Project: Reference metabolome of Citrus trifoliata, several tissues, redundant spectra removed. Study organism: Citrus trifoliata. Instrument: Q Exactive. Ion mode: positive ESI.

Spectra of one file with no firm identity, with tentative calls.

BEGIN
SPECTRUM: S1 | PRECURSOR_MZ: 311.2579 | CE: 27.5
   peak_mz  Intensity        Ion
    55.055         77    C4H7+
    67.055         90    C5H7+
    69.071         72    C5H9+
    79.055         46    C6H7+
    81.071        100    C6H9+
    83.086         53   C6H11+
    93.070         41    C7H9+
    95.086         77   C7H11+
    97.102         63   C7H13+
   107.086         55   C8H11+
   109.102         55   C8H13+
   125.096         43 C8H13O+ (loss of C11H22O2)
   135.117         40 C10H15+ (loss of C9H20O3)
   279.232         82 C18H31O2+ (loss of CH4O)
END
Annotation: A weak lead: FA 18:2;O methyl ester, C19H34O3, [M+H]+.

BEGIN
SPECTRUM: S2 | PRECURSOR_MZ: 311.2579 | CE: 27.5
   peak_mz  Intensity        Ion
    55.055         56    C4H7+
    57.034         24   C3H5O+
    57.071         27    C4H9+
    67.055          8    C5H7+
    69.071         65    C5H9+
    71.086         17   C5H11+
    81.071         12    C6H9+
    83.086         52   C6H11+
    93.070          9    C7H9+
    95.086          7   C7H11+
    97.102         41   C7H13+
   111.117         13   C8H15+
   121.101          8 C9H13+ (loss of C10H22O3)
   311.258        100 C19H35O3+ (precursor)
END
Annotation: A weak lead: MG 16:1, C19H36O4, [M+H-H2O]+.

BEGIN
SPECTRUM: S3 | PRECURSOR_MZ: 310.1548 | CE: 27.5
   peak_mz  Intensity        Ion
    79.055          3
    91.055          6    C7H7+
   106.066          9   C7H8N+
   108.081          6  C7H10N+
   109.065          1
   116.050          4 C8H6N+ (loss of C10H14N2O2)
   134.060        100 C8H8NO+ (loss of C10H12N2O)
   135.064          1
   159.092          4 C10H11N2+ (loss of C8H9NO2)
   160.076          2
   177.103          2
   203.081          3
   310.155          8 C18H20N3O2+ (precursor)
END
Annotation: Tentatively CNc1ccccc1C(=O)NCCc1c[nH]c2ccc(O)cc12 (C18H19N3O2, [M+H]+).
Chance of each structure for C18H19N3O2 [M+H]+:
- 0.57 CNc1ccccc1C(=O)NCCc1c[nH]c2ccc(O)cc12
- 0.43 not listed

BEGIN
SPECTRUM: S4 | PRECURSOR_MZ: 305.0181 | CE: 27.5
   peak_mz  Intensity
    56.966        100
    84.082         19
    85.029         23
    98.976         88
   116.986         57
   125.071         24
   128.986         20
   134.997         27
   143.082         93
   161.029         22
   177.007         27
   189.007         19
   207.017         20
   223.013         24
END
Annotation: Neutral losses: C6H8O6 to 128.986. Low-mass fragments fit 125.071 C6H9N2O+.

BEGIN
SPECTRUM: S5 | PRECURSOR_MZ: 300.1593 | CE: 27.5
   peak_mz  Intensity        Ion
    67.055         15    C5H7+
    81.071         44    C6H9+
    95.086         14   C7H11+
   109.102         28 C8H13+ (loss of C10H9NO3)
   123.117         26 C9H15+ (loss of C9H7NO3)
   133.028         45 C8H5O2+ (loss of C10H17NO)
   135.044         62 C8H7O2+ (loss of C10H15NO)
   151.039         29 C8H7O3+ (loss of C10H15N)
   171.081         20 C12H11O+ (loss of C6H11NO2)
   178.050         71 C9H8NO3+ (loss of C9H14)
   199.075         14 C13H11O2+ (loss of C5H11NO)
   227.143         16 C16H19O+ (loss of C2H3NO2)
   255.138        100 C17H19O2+ (loss of CH3NO)
   300.159         28 C18H22NO3+ (precursor)
END
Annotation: Ion C18H22NO3+, likely [M+H]+ of C18H21NO3; structure open.

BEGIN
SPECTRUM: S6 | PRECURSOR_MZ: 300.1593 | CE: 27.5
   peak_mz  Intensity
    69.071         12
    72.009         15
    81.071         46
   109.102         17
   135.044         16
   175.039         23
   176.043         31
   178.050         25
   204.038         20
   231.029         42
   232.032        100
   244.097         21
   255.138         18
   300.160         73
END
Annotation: Best ion formula, uncertain: C18H22NO3+.

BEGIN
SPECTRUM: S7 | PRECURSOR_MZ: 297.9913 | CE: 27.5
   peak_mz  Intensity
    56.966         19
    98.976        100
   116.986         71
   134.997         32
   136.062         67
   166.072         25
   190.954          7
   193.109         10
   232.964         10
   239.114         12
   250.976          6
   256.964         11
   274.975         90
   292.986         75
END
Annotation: Likely calcium adduct ion: CaC15H7O3Na+.

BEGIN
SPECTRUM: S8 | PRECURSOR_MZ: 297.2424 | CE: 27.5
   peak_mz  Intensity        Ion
    67.055         34    C5H7+
    69.071         18    C5H9+
    71.086        100   C5H11+
    79.055         18    C6H7+
    81.071         50    C6H9+
    93.071         18    C7H9+
    95.086         36   C7H11+
    99.081         91 C6H11O+ (loss of C12H22O2)
   105.070         19 C8H9+ (loss of C10H24O3)
   109.102         16 C8H13+ (loss of C10H20O3)
   147.117         45 C11H15+ (loss of C7H18O3)
   243.210         15 C18H27+ (loss of 3 H2O)
   261.221         18 C18H29O+ (loss of 2 H2O)
   279.232         52 C18H31O2+ (loss of H2O)
END
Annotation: A weak lead: FA 18:2;O, C18H32O3, [M+H]+.

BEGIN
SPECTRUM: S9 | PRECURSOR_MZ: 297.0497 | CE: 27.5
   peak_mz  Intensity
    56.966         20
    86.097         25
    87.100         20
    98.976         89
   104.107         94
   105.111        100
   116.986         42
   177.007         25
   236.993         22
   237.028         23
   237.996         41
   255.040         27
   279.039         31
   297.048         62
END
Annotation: Likely calcium adduct ion: CaC9H16NO6Na+.

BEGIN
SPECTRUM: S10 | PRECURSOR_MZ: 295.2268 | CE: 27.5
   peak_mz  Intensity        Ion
    57.034         17   C3H5O+
    67.055         31    C5H7+
    79.055         19    C6H7+
    81.071         41    C6H9+
    91.055         23    C7H7+
    93.071         23    C7H9+
    95.086         37   C7H11+
   105.070         13 C8H9+ (loss of C10H22O3)
   107.086         17 C8H11+ (loss of C10H20O3)
   121.102         28 C9H13+ (loss of C9H18O3)
   135.117         13 C10H15+ (loss of C8H16O3)
   147.044         22
   175.039        100
   277.216         23 C18H29O2+ (loss of H2O)
END
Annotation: Composition C18H31O3+; not identified further.

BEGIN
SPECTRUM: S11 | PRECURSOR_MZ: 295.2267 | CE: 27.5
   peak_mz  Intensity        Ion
    55.055         18    C4H7+
    67.055         30    C5H7+
    69.071         16    C5H9+
    79.055         18    C6H7+
    81.071         27    C6H9+
    91.055         23    C7H7+
    93.070         19    C7H9+
    95.086         19   C7H11+
   111.081         16 C7H11O+ (loss of C11H20O2)
   121.029         17 C7H5O2+ (loss of C11H26O)
   144.081        100
   175.039         61
   277.216         33 C18H29O2+ (loss of H2O)
   295.227         16 C18H31O3+ (precursor)
END
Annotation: Composition C18H31O3+; not identified further.

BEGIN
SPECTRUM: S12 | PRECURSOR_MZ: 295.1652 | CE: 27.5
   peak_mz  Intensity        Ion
    72.082          7  C4H10N+
    89.108          5 C4H13N2+
    91.055         18 C7H7+ benzyl/tropylium
   119.049         30 C8H7O+ (loss of C7H16N2O3)
   120.081          3
   136.076          4
   147.044         26 C9H7O2+ coumaroyl acylium
   157.040          3
   175.039         53
   179.070          2
   207.065        100 C11H11O4+ (loss of C4H12N2)
   208.069          2
   278.139          6 C15H20NO4+ (loss of NH3)
   295.165         16 C15H23N2O4+ (precursor)
END
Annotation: Likely Sinapoylputrescine, COc1cc(C=CC(=O)NCCCCN)cc(OC)c1O (C15H22N2O4, [M+H]+).
Chance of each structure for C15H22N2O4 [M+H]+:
- 0.76 Sinapoylputrescine, COc1cc(C=CC(=O)NCCCCN)cc(OC)c1O
- 0.24 not listed

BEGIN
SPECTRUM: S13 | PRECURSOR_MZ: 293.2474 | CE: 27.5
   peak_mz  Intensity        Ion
    55.055          9    C4H7+
    67.055         94    C5H7+
    69.071         10    C5H9+
    79.055         12    C6H7+
    81.071        100    C6H9+
    93.070         12    C7H9+
    95.086         72 C7H11+ (loss of C12H22O2)
   107.086          8 C8H11+ (loss of C11H22O2)
   109.102         41 C8H13+ (loss of C11H20O2)
   121.102          9 C9H13+ (loss of C10H20O2)
   123.117         26 C9H15+ (loss of C10H18O2)
   137.132         11 C10H17+ (loss of C9H16O2)
   261.222          5 C18H29O+ (loss of CH4O)
   293.248         19 C19H33O2+ (precursor)
END
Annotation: A weak lead: FA 18:3 methyl ester, C19H32O2, [M+H]+.

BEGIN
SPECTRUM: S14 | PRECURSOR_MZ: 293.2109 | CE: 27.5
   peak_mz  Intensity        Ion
    55.055         37    C4H7+
    67.055         52    C5H7+
    69.071         41    C5H9+
    79.055         47    C6H7+
    81.071        100    C6H9+
    85.029         33  C4H5O2+
    91.055         46    C7H7+
    93.071         46    C7H9+
    95.086         51 C7H11+ (loss of C11H18O3)
   105.070         34 C8H9+ (loss of C10H20O3)
   107.086         41 C8H11+ (loss of C10H18O3)
   121.029         36 C7H5O2+ (loss of C11H24O)
   275.201         81 C18H27O2+ (loss of H2O)
   293.211         41 C18H29O3+ (precursor)
END
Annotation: Ion C18H29O3+, likely [M+H]+ of C18H28O3; structure open. Class: Fatty Acyls.

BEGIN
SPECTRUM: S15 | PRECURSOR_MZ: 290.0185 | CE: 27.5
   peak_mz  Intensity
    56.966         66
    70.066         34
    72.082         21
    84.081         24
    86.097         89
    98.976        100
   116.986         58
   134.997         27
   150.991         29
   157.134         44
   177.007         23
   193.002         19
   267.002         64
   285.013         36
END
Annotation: Likely calcium adduct ion: CaC8H12NO8+.

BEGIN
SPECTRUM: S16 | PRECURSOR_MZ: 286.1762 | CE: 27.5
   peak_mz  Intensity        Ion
    70.066         45   C4H8N+
    81.071         14    C6H9+
    83.061         12  C4H7N2+
    95.061         16 C5H7N2+ (loss of C8H17NO4)
   110.072        100 C5H8N3+ (loss of C8H16O4)
   112.076         21
   124.040         14 C6H6NO2+ (loss of C7H18N2O2)
   140.071         16 C7H10NO2+ (loss of C6H14N2O2)
   156.077         15 C6H10N3O2+ (loss of C7H14O2)
   163.123         54 C10H15N2+ (loss of C3H9NO4)
   208.145         11 C11H18N3O+ (loss of C2H6O3)
   240.171          9 C12H22N3O2+ (loss of CH2O2)
   254.150         22 C12H20N3O3+ (loss of CH4O)
   286.176         77 C13H24N3O4+ (precursor)
END
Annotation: Ion C13H24N3O4+, likely [M+H]+ of C13H23N3O4; structure open. Class: Carboxylic acids and derivatives.

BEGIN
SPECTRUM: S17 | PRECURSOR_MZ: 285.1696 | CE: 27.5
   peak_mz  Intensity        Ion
    67.055         26    C5H7+
    79.055         20    C6H7+
    81.034        100   C5H5O+
    81.071         22    C6H9+
    83.086         22   C6H11+
    85.029         13  C4H5O2+
    91.055         21 C7H7+ (loss of C8H18O5)
    93.070         18 C7H9+ (loss of C8H16O5)
    95.050         28 C6H7O+ (loss of C9H18O4)
    95.086         18 C7H11+ (loss of C8H14O5)
   105.070         16 C8H9+ (loss of C7H16O5)
   119.086         14 C9H11+ (loss of C6H14O5)
   175.112         13 C12H15O+ (loss of C3H10O4)
   193.122         44 C12H17O2+ (loss of C3H8O3)
END
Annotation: Ion C15H25O5+, likely [M+H]+ of C15H24O5; structure open. Class: Fatty Acyls.
Chance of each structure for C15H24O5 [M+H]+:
- 0.11 O=C(CCCCCCCc1ccco1)OCC(O)CO (in silico)
- 0.10 CCC=CCC1C(=O)CCC1CC(=O)OCC(O)CO
- 0.79 not listed

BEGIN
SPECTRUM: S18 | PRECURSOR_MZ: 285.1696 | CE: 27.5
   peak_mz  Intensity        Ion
    67.055         23    C5H7+
    79.055         20    C6H7+
    81.034        100   C5H5O+
    81.071         23    C6H9+
    83.086         21   C6H11+
    85.029         22  C4H5O2+
    91.055         25 C7H7+ (loss of C8H18O5)
    95.050         32 C6H7O+ (loss of C9H18O4)
   173.024         24
   193.122         56 C12H17O2+ (loss of C3H8O3)
   201.018         25
   202.026         25
   211.133         24 C12H19O3+ (loss of C3H6O2)
   253.086         23
END
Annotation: Ion C15H25O5+, likely [M+H]+ of C15H24O5; structure open.
Chance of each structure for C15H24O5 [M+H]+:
- 0.11 O=C(CCCCCCCc1ccco1)OCC(O)CO (in silico)
- 0.10 CCC=CCC1C(=O)CCC1CC(=O)OCC(O)CO
- 0.79 not listed

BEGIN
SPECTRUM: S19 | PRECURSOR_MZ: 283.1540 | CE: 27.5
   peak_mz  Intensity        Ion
    55.055         12    C4H7+
    67.055         18    C5H7+
    79.055         28    C6H7+
    81.071         22    C6H9+
    93.070         40 C7H9+ (loss of C8H14O5)
    95.086         40 C7H11+ (loss of C8H12O5)
   107.050         13 C7H7O+ (loss of C8H16O4)
   107.086         28 C8H11+ (loss of C7H12O5)
   135.117         47 C10H15+ (loss of C5H8O5)
   145.101         29 C11H13+ (loss of C4H10O5)
   163.112         66 C11H15O+ (loss of C4H8O4)
   181.122         15 C11H17O2+ (loss of C4H6O3)
   227.128        100 C12H19O4+ (loss of C3H4O)
   283.154         28 C15H23O5+ (precursor)
END
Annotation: Ion C15H23O5+, likely [M+H]+ of C15H22O5; structure open.

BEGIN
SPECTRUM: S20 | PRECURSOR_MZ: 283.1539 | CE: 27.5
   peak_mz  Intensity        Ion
    55.055         17    C4H7+
    67.055         22    C5H7+
    79.055         34    C6H7+
    81.071         23    C6H9+
    93.070         43 C7H9+ (loss of C8H14O5)
    95.086         42 C7H11+ (loss of C8H12O5)
   107.086         30 C8H11+ (loss of C7H12O5)
   121.102         21 C9H13+ (loss of C6H10O5)
   135.117         52 C10H15+ (loss of C5H8O5)
   145.101         32 C11H13+ (loss of C4H10O5)
   163.112         78 C11H15O+ (loss of C4H8O4)
   181.122         17 C11H17O2+ (loss of C4H6O3)
   227.128        100 C12H19O4+ (loss of C3H4O)
   283.152         25 C15H23O5+ (precursor)
END
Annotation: Ion C15H23O5+, likely [M+H]+ of C15H22O5; structure open.

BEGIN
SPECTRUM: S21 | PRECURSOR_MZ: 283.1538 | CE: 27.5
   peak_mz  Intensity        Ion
    67.055         20    C5H7+
    79.055         29    C6H7+
    81.071         22    C6H9+
    93.070         41 C7H9+ (loss of C8H14O5)
    95.086         40 C7H11+ (loss of C8H12O5)
   107.050         14 C7H7O+ (loss of C8H16O4)
   107.086         28 C8H11+ (loss of C7H12O5)
   121.029         12 C7H5O2+ (loss of C8H18O3)
   135.117         47 C10H15+ (loss of C5H8O5)
   145.101         27 C11H13+ (loss of C4H10O5)
   163.112         70 C11H15O+ (loss of C4H8O4)
   181.122         18 C11H17O2+ (loss of C4H6O3)
   227.128        100 C12H19O4+ (loss of C3H4O)
   283.154         36 C15H23O5+ (precursor)
END
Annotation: Ion C15H23O5+, likely [M+H]+ of C15H22O5; structure open.

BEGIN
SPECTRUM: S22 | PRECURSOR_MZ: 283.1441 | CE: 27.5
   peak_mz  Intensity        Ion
    55.019          6   C3H3O+
    58.030          8  C2H4NO+
    67.055          3
    79.055          2
    93.071          3
    95.050          3
   105.034         71 C7H5O+ (loss of C10H14N2O)
   106.066          9 C7H8N+ (loss of C10H11NO2)
   118.065          3
   120.081          4 C8H10N+ (loss of C9H9NO2)
   130.065         64 C9H8N+ (loss of C8H11NO2)
   136.076         52 C8H10NO+ (loss of C9H9NO)
   148.076        100 C9H10NO+ (loss of C8H9NO)
   190.086          9 C11H12NO2+ (loss of C6H7N)
END
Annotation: Ion C17H19N2O2+, likely [M+H]+ of C17H18N2O2; structure open.

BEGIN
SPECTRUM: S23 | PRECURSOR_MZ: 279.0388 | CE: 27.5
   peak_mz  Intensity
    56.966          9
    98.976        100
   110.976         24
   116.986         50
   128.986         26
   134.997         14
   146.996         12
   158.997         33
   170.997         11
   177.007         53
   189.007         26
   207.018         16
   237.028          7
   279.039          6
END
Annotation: Likely calcium adduct ion: CaC8H15O8+.

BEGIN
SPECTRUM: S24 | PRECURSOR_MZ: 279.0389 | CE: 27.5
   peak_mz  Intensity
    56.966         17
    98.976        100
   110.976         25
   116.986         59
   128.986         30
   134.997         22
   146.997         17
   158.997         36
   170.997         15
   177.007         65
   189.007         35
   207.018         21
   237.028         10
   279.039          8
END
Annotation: Likely calcium adduct ion: CaC8H15O8+.

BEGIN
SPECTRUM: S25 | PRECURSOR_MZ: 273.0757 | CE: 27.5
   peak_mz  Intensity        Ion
    67.019          7   C4H3O+
    91.055         10 C7H7+ (loss of C8H6O5)
   109.102          6
   119.049         18 C8H7O+ (loss of C7H6O4)
   147.044         36 C9H7O2+ (loss of C6H6O3)
   151.039         29 C8H7O3+ (loss of C7H6O2)
   153.018        100 C7H5O4+ (loss of C8H8O)
   171.029         17 C7H7O5+ (loss of C8H6)
   185.096          7 C13H13O+ (loss of C2O4)
   191.070          6 C11H11O3+ (loss of C4H2O2)
   198.068         16 C13H10O2+•
   213.091         19
   241.086         17
   273.075         63 C15H13O5+ (precursor)
END
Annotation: Likely Naringenin chalcone, O=C(C=Cc1ccc(O)cc1)c1c(O)cc(O)cc1O or a close isomer (C15H12O5, [M+H]+).
Chance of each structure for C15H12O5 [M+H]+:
- 0.46 Naringenin chalcone, O=C(C=Cc1ccc(O)cc1)c1c(O)cc(O)cc1O
- 0.25 naringenin, O=C1CC(c2ccc(O)cc2)Oc2cc(O)cc(O)c21
- 0.29 not listed

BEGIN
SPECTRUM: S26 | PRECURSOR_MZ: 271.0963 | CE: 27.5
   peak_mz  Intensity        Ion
    69.071          6    C5H9+
    81.071          2
    91.055          4
   103.055          2
   119.049          3
   131.049          8 C9H7O+ (loss of C7H8O3)
   147.044         25 C9H7O2+ (loss of C7H8O2)
   153.018          2
   159.044          7 C10H7O2+ (loss of C6H8O2)
   175.039          3
   183.117          2
   199.039          2
   203.034        100 C11H7O4+ (loss of C5H8)
   204.038          2
END
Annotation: Tentatively Imperatorin, CC(C)=CCOc1c2occc2cc2ccc(=O)oc12 (C16H14O4, [M+H]+). Class: Coumarins and derivatives.
Chance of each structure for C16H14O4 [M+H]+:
- 0.59 Imperatorin, CC(C)=CCOc1c2occc2cc2ccc(=O)oc12
- 0.09 isoimperatorin, CC(C)=CCOc1c2ccoc2cc2oc(=O)ccc12
- 0.09 9-(2-methylbut-3-en-2-yloxy)furo[3,2-g]chromen-7-one, C=CC(C)(C)Oc1c2occc2cc2ccc(=O)oc12
- 0.23 not listed

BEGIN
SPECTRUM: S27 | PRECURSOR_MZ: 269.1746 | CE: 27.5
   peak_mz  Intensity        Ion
    67.055        100    C5H7+
    69.071         32    C5H9+
    79.055         38 C6H7+ (loss of C9H18O4)
    81.071         79 C6H9+ (loss of C9H16O4)
    93.070         57 C7H9+ (loss of C8H16O4)
   107.086         34 C8H11+ (loss of C7H14O4)
   149.133         40 C11H17+ (loss of C4H8O4)
   157.029         41
   173.024         70
   199.039         27
   201.018         77
   203.034         50
   227.071         37
   269.173         34 C15H25O4+ (precursor)
END
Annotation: Best ion formula, uncertain: C15H25O4+.

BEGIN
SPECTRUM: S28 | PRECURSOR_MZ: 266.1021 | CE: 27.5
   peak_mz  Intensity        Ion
    70.066          6 C4H8N+ (loss of C9H8O5)
    81.034         19 C5H5O+ (loss of C8H11NO4)
    84.045         79 C4H6NO+ (loss of C9H10O4)
    91.055         77 C7H7+ benzyl/tropylium
   102.055         27 C4H8NO2+ (loss of C9H8O3)
   105.034         11 C7H5O+ (loss of C6H11NO4)
   109.029         50 C6H5O2+ (loss of C7H11NO3)
   130.050        100 C5H8NO3+ (loss of C8H8O2)
   145.028          4
   148.060         34 C5H10NO4+ (loss of C8H6O)
   168.066          5 C8H10NO3+ (loss of C5H6O2)
   177.055          7 C10H9O3+ (loss of C3H7NO2)
   248.092          5 C13H14NO4+ (loss of H2O)
   266.104          7 C13H16NO5+ (precursor)
END
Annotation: Likely N-Phenylacetylglutamic acid, O=C(O)CCC(NC(=O)Cc1ccccc1)C(=O)O (C13H15NO5, [M+H]+). Class: Carboxylic acids and derivatives.
Chance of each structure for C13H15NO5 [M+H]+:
- 0.82 N-Phenylacetylglutamic acid, O=C(O)CCC(NC(=O)Cc1ccccc1)C(=O)O
- 0.18 not listed

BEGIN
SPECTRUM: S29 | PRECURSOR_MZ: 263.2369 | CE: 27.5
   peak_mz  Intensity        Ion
    67.055         84 C5H7+ (loss of C13H24O)
    69.071         17 C5H9+ (loss of C13H22O)
    79.055         21 C6H7+ (loss of C12H24O)
    81.071        100 C6H9+ (loss of C12H22O)
    83.086         14 C6H11+ (loss of C12H20O)
    91.055         17 C7H7+ (loss of C11H24O)
    93.070         22 C7H9+ (loss of C11H22O)
    95.086         87 C7H11+ (loss of C11H20O)
   109.102         45 C8H13+ (loss of C10H18O)
   121.101         16 C9H13+ (loss of C9H18O)
   123.117         20 C9H15+ (loss of C9H16O)
   133.101         17 C10H13+ (loss of C8H18O)
   245.227         31 C18H29+ (loss of H2O)
   263.237         76 C18H31O+ (precursor)
END
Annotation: Composition C18H31O+; not identified further. Class: Fatty Acyls.
